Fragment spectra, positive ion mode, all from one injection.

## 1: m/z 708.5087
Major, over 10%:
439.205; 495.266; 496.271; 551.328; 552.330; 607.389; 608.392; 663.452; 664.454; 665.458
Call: Losses from the precursor: C2H7N to 663.452. Tentative formulas, best first: C37H75NO9P+ 0.08. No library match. It comes off at 542 s.

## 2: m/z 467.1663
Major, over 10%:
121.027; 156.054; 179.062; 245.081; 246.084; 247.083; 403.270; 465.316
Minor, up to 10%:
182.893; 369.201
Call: Ion formula probably C24H28NaO8+. (p = 0.58). It comes off at 349 s.

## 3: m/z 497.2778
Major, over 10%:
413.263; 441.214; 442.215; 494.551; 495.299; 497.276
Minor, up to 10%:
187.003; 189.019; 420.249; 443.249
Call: Losses from the precursor: 3 H2O to 443.249, C4H8 to 441.214. No formula scored well. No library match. It comes off at 600 s.

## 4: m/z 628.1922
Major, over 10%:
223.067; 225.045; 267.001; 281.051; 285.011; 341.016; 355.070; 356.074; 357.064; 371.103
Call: No formula scored well. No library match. It comes off at 589 s.

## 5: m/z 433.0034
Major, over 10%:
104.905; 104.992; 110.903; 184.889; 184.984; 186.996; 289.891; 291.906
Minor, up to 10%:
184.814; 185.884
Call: Probably not a sample metabolite as such: salt cluster ion, C10H15O10Na6+. This scan alone may not settle the call. (p = 0.85). It comes off at 626 s.

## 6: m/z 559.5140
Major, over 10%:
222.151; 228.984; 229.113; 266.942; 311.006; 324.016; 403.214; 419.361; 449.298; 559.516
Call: Ion formula probably C34H68N2NaO2+. This ion alone may not settle the call. Much of the strong signal is not assigned to this ion. It comes off at 582 s.

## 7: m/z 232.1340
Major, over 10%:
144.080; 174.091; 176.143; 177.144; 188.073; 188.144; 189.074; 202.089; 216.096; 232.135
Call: Tentatively 7-Diethylamino-4-methylcoumarin, CCN(CC)c1ccc2c(C)cc(=O)oc2c1 (C14H17NO2, [M+H]+). (p = 0.58). It comes off at 373 s.
Structure candidates for C14H17NO2 [M+H]+, most likely first: 7-Diethylamino-4-methylcoumarin, CCN(CC)c1ccc2c(C)cc(=O)oc2c1: 58%; not listed: 42%
Fragment ions: 144.080 = C10H10N+; 174.091 = C11H12NO+; 176.143 = C12H18N+; 188.073 = C11H10NO2+; 188.144 = C13H18N+; 232.135 = C14H18NO2+ (precursor)

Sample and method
MS platform: impact
Method: injection 20 uL
Extract: carbon solid-phase filter
Material: sea surface water
Project: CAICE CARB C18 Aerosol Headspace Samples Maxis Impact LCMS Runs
